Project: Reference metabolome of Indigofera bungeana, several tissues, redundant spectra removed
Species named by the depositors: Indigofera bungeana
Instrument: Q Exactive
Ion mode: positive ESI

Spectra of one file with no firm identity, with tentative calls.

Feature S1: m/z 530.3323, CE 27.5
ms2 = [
    (55.0552, 410, "C4H7+"),
    (67.0550, 999, "C5H7+"),
    (79.0549, 511, "C6H7+"),
    (81.0705, 982, "C6H9+"),
    (91.0548, 406, "C7H7+"),
    (93.0704, 569, "C7H9+"),
    (95.0861, 375, "C7H11+"),
    (107.0860, 340, "C8H11+"),
    (109.1016, 445, "C8H13+"),
    (269.1751, 452, "C15H25O4+")
]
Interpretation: Ion C27H48NO9+, likely [M+NH4]+ of C27H44O9; structure open.

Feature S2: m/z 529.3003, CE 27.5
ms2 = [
    (55.0551, 553, "C4H7+"),
    (67.0550, 807, "C5H7+"),
    (79.0549, 901, "C6H7+"),
    (81.0706, 780, "C6H9+"),
    (91.0547, 555, "C7H7+"),
    (93.0705, 545, "C7H9+"),
    (105.0704, 572, "C8H9+"),
    (107.0859, 756, "C8H11+"),
    (275.2006, 974, "C18H27O2+"),
    (349.2362, 999)
]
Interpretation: Ion C27H45O10+, likely [M+H]+ of C27H44O10; structure open.

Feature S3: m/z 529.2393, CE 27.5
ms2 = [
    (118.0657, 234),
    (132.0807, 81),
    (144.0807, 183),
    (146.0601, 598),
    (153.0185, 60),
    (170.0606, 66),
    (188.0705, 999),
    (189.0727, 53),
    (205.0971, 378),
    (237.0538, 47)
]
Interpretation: Small ions: 144.0807 C10H10N+, 132.0807 C9H10N+. Formula: undetermined. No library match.

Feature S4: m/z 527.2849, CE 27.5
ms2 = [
    (57.0343, 433, "C3H5O+"),
    (67.0550, 640, "C5H7+"),
    (95.0496, 974, "C6H7O+"),
    (109.0653, 723, "C7H9O+"),
    (113.0602, 689, "C6H9O2+"),
    (135.0805, 546, "C9H11O+"),
    (273.1848, 502, "C18H25O2+"),
    (291.1953, 812, "C18H27O3+"),
    (315.0496, 571),
    (331.0812, 999)
]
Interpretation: Composition C27H43O10+; not identified further.

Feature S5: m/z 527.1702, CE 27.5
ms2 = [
    (107.0495, 569, "C7H7O+"),
    (131.0493, 136, "C9H7O+"),
    (132.0570, 81),
    (137.0234, 446, "C7H5O3+"),
    (137.0597, 999, "C8H9O2+"),
    (147.0442, 85, "C9H7O2+"),
    (163.0393, 108, "C9H7O3+"),
    (297.0760, 98, "C17H13O5+"),
    (421.1270, 178),
    (527.1694, 146, "precursor")
]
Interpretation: Tentative composition C31H27O8+.

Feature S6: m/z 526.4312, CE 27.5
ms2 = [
    (57.0707, 547, "C4H9+"),
    (69.0707, 71, "C5H9+"),
    (71.0863, 527, "C5H11+"),
    (85.1018, 305, "C6H13+"),
    (89.0603, 999),
    (99.1173, 66, "C7H15+"),
    (133.0860, 595),
    (177.1121, 237),
    (327.2015, 155, "C14H31O8+"),
    (509.4037, 109, "C27H57O8+ loss of NH3")
]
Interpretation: Tentatively CCCCCCCCCCCCCOCCOCCOCCOCCOCCOCCOCCO or a related isomer (C27H56O8, [M+NH4]+). Class: Organooxygen compounds.
Possible structures for C27H56O8 [M+NH4]+ (probability): CCCCCCCCCCCCCOCCOCCOCCOCCOCCOCCOCCO 69%; CC(C)CCCCCCCCCCOCCOCCOCCOCCOCCOCCOCCO 4%; not listed 27%

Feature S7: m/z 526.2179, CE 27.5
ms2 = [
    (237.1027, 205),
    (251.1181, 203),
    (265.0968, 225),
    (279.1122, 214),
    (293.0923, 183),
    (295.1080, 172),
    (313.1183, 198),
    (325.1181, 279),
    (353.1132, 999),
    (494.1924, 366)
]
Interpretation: Mass differences fit CH4O to 494.1924. Formula candidates: C27H32N3O8+ (97% of fragment height). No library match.

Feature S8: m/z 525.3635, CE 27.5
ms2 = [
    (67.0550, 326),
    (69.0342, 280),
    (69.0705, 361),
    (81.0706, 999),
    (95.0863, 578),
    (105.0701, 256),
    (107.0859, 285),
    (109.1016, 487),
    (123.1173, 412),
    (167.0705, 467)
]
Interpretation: Small ions: 167.0705 C9H11O3+, 123.1173 C9H15+, 109.1016 C8H13+, 107.0859 C8H11+, 105.0701 C8H9+. Formula: undetermined. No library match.

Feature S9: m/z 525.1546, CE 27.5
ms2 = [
    (107.0496, 822, "C7H7O+"),
    (131.0493, 199, "C9H7O+"),
    (137.0597, 999, "C8H9O2+"),
    (213.0548, 294, "C13H9O3+"),
    (241.0496, 493, "C14H9O4+"),
    (269.0447, 530, "C15H9O5+"),
    (295.0600, 613, "C17H11O5+"),
    (389.1019, 512, "C23H17O6+"),
    (419.1128, 276, "C24H19O7+"),
    (525.1537, 234, "precursor")
]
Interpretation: Ion C31H25O8+, likely [M+H]+ of C31H24O8; structure open.

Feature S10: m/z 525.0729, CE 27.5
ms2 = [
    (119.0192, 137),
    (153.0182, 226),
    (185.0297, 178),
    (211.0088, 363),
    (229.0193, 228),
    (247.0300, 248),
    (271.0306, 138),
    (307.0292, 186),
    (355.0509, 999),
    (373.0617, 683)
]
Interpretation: Formula candidates: C18H21O18+ (84% of fragment height). Under C18H21O18+: peaks explained: 373.0617 C11H17O14+, 355.0509 C11H15O13+, 307.0292 C10H11O11+, 271.0306 C7H11O11+, 247.0300 C5H11O11+, 229.0193 C5H9O10+, 211.0088 C5H7O9+, 185.0297 C4H9O8+, 153.0182 C7H5O4+. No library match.

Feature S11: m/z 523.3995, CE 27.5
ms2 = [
    (57.0706, 649, "C4H9+"),
    (67.0549, 537, "C5H7+"),
    (71.0863, 512, "C5H11+"),
    (81.0341, 999, "C5H5O+"),
    (81.0704, 653, "C6H9+"),
    (83.0861, 600, "C6H11+"),
    (95.0860, 477, "C7H11+"),
    (193.1223, 740, "C12H17O2+"),
    (267.1588, 480, "C15H23O4+"),
    (523.3990, 787, "precursor")
]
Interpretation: Tentative composition C31H55O6+.

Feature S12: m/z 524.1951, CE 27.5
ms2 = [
    (103.0548, 115, "C8H7+"),
    (105.0702, 180, "C8H9+"),
    (118.0417, 170, "C8H6O+•"),
    (121.0652, 124, "C8H9O+"),
    (133.0649, 280, "C9H9O+"),
    (149.0598, 192, "C9H9O2+"),
    (165.0911, 167, "C10H13O2+"),
    (177.0547, 151, "C10H9O3+"),
    (193.0860, 999, "C11H13O3+"),
    (209.0808, 631, "C11H13O4+")
]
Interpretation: Tentative composition C25H34NO9S+.

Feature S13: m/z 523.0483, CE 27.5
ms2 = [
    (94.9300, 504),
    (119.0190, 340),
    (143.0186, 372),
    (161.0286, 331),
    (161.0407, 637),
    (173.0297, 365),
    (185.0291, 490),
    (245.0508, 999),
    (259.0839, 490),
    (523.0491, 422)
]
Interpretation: Formula: undetermined. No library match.

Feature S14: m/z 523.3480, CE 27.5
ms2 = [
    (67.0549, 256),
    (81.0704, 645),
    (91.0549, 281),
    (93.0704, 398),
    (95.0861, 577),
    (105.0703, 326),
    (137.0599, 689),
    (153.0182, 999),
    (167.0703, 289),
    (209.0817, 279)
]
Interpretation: Small ions: 137.0599 C8H9O2+, 105.0703 C8H9+, 93.0704 C7H9+, 81.0704 C6H9+. Formula: undetermined. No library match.

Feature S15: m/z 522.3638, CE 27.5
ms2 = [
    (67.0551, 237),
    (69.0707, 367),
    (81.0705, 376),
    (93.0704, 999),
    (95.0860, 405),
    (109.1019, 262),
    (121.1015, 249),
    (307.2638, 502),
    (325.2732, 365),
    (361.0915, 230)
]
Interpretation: Small ions: 121.1015 C9H13+, 95.0860 C7H11+. Formula: undetermined. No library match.

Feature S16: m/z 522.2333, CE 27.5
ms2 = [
    (79.0548, 183, "C6H7+"),
    (97.0653, 999, "C6H9O+"),
    (201.0910, 266, "C13H13O2+"),
    (227.1067, 137, "C15H15O2+"),
    (279.1384, 307, "C19H19O2+"),
    (297.1484, 176, "C19H21O3+"),
    (305.1543, 188),
    (323.1623, 167),
    (365.1750, 377, "C23H25O4+"),
    (383.1841, 316)
]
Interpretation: Tentative composition C26H36NO10+.

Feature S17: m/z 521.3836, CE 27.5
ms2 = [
    (57.0708, 384, "C4H9+"),
    (67.0551, 375, "C5H7+"),
    (79.0549, 313, "C6H7+"),
    (81.0706, 396, "C6H9+"),
    (93.0704, 447, "C7H9+"),
    (95.0861, 539, "C7H11+"),
    (135.1169, 443, "C10H15+"),
    (163.1119, 526, "C11H15O+"),
    (227.1279, 999, "C12H19O4+"),
    (521.3840, 709, "precursor")
]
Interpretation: Tentative composition C31H53O6+.

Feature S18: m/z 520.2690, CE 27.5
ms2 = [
    (60.0816, 94, "C3H10N+"),
    (67.0551, 110, "C5H7+"),
    (81.0705, 100, "C6H9+"),
    (86.0970, 410, "C5H12N+"),
    (87.1003, 129),
    (125.0000, 273, "C2H6O4P+"),
    (184.0734, 999, "C5H15NO4P+"),
    (185.0769, 382),
    (186.0778, 265),
    (335.2579, 281, "C21H35O3+")
]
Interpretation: Probably LPS 18:3, C24H42NO9P, as [M+H]+.

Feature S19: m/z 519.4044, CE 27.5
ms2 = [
    (57.0707, 536, "C4H9+"),
    (67.0550, 746, "C5H7+"),
    (71.0863, 443, "C5H11+"),
    (79.0548, 762, "C6H7+"),
    (81.0705, 746, "C6H9+"),
    (91.0547, 540, "C7H7+"),
    (93.0704, 672, "C7H9+"),
    (95.0860, 676, "C7H11+"),
    (105.0703, 439, "C8H9+"),
    (519.4071, 999, "precursor")
]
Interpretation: Tentative composition C32H55O5+.

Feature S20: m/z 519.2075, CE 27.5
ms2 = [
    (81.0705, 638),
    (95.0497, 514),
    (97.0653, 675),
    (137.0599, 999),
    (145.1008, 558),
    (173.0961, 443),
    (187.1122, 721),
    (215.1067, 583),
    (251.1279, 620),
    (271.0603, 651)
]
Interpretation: Small ions: 145.1008 C11H13+, 137.0599 C8H9O2+, 97.0653 C6H9O+, 95.0497 C6H7O+. Formula: undetermined. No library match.

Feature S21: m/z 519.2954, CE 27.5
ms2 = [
    (67.0551, 174, "C5H7+"),
    (81.0706, 134, "C6H9+"),
    (93.0706, 75, "C7H9+"),
    (95.0861, 106, "C7H11+"),
    (109.1016, 74, "C8H13+"),
    (117.0338, 151, "C8H5O+"),
    (145.0285, 407, "C9H5O2+"),
    (177.0548, 999, "C10H9O3+"),
    (195.0653, 194, "C10H11O4+"),
    (325.2371, 124, "C19H33O4+")
]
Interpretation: Tentative composition C29H43O8+.

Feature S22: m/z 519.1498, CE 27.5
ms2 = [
    (85.0291, 75, "C4H5O2+"),
    (87.0083, 33),
    (109.0652, 68, "C7H9O+"),
    (123.0443, 406, "C7H7O2+"),
    (127.0392, 46, "C6H7O3+"),
    (137.0598, 999, "C8H9O2+"),
    (147.0441, 57, "C9H7O2+"),
    (161.0598, 170, "C10H9O2+"),
    (165.0547, 41, "C9H9O3+"),
    (271.0964, 307, "C16H15O4+")
]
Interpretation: Tentatively 6'-Malonyl-3-Glu Medicarpin (NMR), COc1ccc2c(c1)OC1c3ccc(OC4OC(COC(=O)CC(=O)O)C(O)C(O)C4O)cc3OCC21 or a related isomer (C25H26O12, [M+H]+).
Possible structures for C25H26O12 [M+H]+ (probability): 6'-Malonyl-3-Glu Medicarpin (NMR), COc1ccc2c(c1)OC1c3ccc(OC4OC(COC(=O)CC(=O)O)C(O)C(O)C4O)cc3OCC21 59%; COc1ccc2c(c1)OCC1c3ccc(OC4OC(COC(=O)CC(=O)O)C(O)C(O)C4O)cc3OC21 (in silico) 6%; not listed 35%

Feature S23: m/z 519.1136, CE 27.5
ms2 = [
    (119.0495, 20),
    (153.0183, 43, "C7H5O4+"),
    (271.0601, 999, "C15H11O5+")
]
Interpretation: [M+H]+ of C24H22O13; probably O=C(O)CC(=O)OCC1OC(Oc2cc(O)c3c(=O)cc(-c4ccc(O)cc4)oc3c2)C(O)C(O)C1O or a near isomer.

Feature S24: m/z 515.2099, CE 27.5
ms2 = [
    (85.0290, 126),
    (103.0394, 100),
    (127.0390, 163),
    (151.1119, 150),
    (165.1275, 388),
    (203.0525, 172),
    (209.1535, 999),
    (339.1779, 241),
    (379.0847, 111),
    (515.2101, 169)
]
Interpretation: Mass differences fit C6H8O6 to 339.1779. Small ions: 165.1275 C11H17O+, 151.1119 C10H15O+, 127.0390 C6H7O3+, 103.0394 C4H7O3+. Formula candidates: C22H36NaO12+ (81% of fragment height); C28H35O7S+ (81% of fragment height). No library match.

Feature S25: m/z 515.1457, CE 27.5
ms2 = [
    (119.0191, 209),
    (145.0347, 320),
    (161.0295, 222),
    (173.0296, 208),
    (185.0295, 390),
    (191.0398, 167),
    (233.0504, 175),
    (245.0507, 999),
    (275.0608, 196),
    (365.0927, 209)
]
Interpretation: Mass differences fit C12H20O10 to 191.0398. Formula candidates: C23H28N2NaO8S+ (95% of fragment height). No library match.

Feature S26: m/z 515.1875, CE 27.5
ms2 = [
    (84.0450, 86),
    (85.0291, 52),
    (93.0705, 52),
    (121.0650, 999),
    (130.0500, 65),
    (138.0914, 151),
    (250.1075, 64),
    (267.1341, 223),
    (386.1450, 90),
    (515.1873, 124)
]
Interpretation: Formula candidates: C22H31N2O12+ (79% of fragment height). Under C22H31N2O12+: fragments: 386.1450 C17H24NO9+, 267.1341 C13H19N2O4+, 250.1075 C13H16NO4+, 138.0914 C8H12NO+, 130.0500 C5H8NO3+, 121.0650 C8H9O+, 93.0705 C7H9+, 85.0291 C4H5O2+, 84.0450 C4H6NO+. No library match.

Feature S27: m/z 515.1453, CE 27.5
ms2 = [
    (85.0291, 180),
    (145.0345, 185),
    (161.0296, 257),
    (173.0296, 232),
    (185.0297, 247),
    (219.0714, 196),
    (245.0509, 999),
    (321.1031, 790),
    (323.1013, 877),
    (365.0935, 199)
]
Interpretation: Formula: undetermined. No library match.

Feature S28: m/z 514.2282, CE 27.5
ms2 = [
    (91.0547, 33),
    (93.0704, 52, "C7H9+"),
    (103.0547, 35),
    (121.0650, 999, "C8H9O+"),
    (138.0914, 287, "C8H12NO+")
]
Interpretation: Tentative composition C24H36NO11+.

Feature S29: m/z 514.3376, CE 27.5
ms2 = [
    (67.0551, 150, "C5H7+"),
    (74.0608, 773, "C3H8NO+"),
    (79.0549, 78, "C6H7+"),
    (81.0706, 120, "C6H9+"),
    (91.0548, 53, "C7H7+"),
    (92.0712, 999, "C3H10NO2+"),
    (93.0704, 75, "C7H9+"),
    (95.0862, 73, "C7H11+"),
    (334.2742, 488, "C21H36NO2+"),
    (352.2845, 269, "C21H38NO3+")
]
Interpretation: Tentative composition C27H48NO8+.

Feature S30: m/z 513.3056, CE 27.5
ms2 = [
    (55.0551, 339, "C4H7+"),
    (57.0343, 312, "C3H5O+"),
    (67.0550, 999, "C5H7+"),
    (79.0548, 274, "C6H7+"),
    (81.0706, 541, "C6H9+"),
    (91.0548, 261, "C7H7+"),
    (93.0704, 273, "C7H9+"),
    (109.1015, 662, "C8H13+"),
    (129.0547, 323, "C6H9O3+"),
    (229.1434, 337, "C12H21O4+")
]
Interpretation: Ion C27H45O9+, likely [M+H]+ of C27H44O9; structure open.

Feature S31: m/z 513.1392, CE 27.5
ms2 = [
    (107.0495, 63, "C7H7O+"),
    (133.0649, 133, "C9H9O+"),
    (135.0442, 192, "C8H7O2+"),
    (160.0518, 88),
    (161.0600, 169, "C10H9O2+"),
    (165.0548, 999, "C9H9O3+"),
    (189.0546, 146, "C11H9O3+"),
    (231.0654, 265, "C13H11O4+"),
    (335.0769, 104, "C16H15O8+"),
    (409.1280, 213, "C23H21O7+")
]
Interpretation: Tentative composition C26H25O11+.

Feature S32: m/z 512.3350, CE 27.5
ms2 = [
    (60.0816, 151, "C3H10N+"),
    (71.0736, 60),
    (86.0971, 396, "C5H12N+"),
    (98.9847, 41, "H4O4P+"),
    (104.1074, 999, "C5H14NO+"),
    (125.0000, 235, "C2H6O4P+"),
    (184.0734, 630, "C5H15NO4P+"),
    (283.2628, 35),
    (494.3245, 58, "C24H49NO7P+ loss of H2O"),
    (512.3356, 252, "precursor")
]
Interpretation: A weak lead: LPC 16:0;O, C24H50NO8P, [M+H]+.

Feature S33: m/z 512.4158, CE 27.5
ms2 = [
    (57.0708, 576, "C4H9+"),
    (71.0863, 426, "C5H11+"),
    (85.1019, 285, "C6H13+"),
    (89.0603, 999, "C4H9O2+"),
    (133.0860, 739, "C6H13O3+"),
    (177.1122, 261, "C8H17O4+"),
    (256.2641, 128, "C16H34NO+"),
    (283.2632, 103),
    (327.2017, 223, "C14H31O8+"),
    (495.3900, 98, "C26H55O8+ loss of NH3")
]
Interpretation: Tentatively Dodecylheptaglycol, CCCCCCCCCCCCOCCOCCOCCOCCOCCOCCOCCO or a related isomer (C26H54O8, [M+NH4]+).
Possible structures for C26H54O8 [M+NH4]+ (probability): Dodecylheptaglycol, CCCCCCCCCCCCOCCOCCOCCOCCOCCOCCOCCO 53%; not listed 47%

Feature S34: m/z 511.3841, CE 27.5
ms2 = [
    (57.0708, 322, "C4H9+"),
    (71.0863, 318, "C5H11+"),
    (73.0656, 88, "C4H9O+"),
    (83.0861, 40, "C6H11+"),
    (85.1018, 265, "C6H13+"),
    (87.0447, 81, "C4H7O2+"),
    (89.0603, 999, "C4H9O2+"),
    (117.0911, 52, "C6H13O2+"),
    (133.0861, 335, "C6H13O3+"),
    (177.1124, 77, "C8H17O4+")
]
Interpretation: Tentatively CCCCCCCCCCOCCOCCOCCOCCOCCOCCOCCOCCO or a related isomer (C26H54O9, [M+H]+). Class: Organooxygen compounds.
Possible structures for C26H54O9 [M+H]+ (probability): CCCCCCCCCCOCCOCCOCCOCCOCCOCCOCCOCCO 62%; not listed 38%
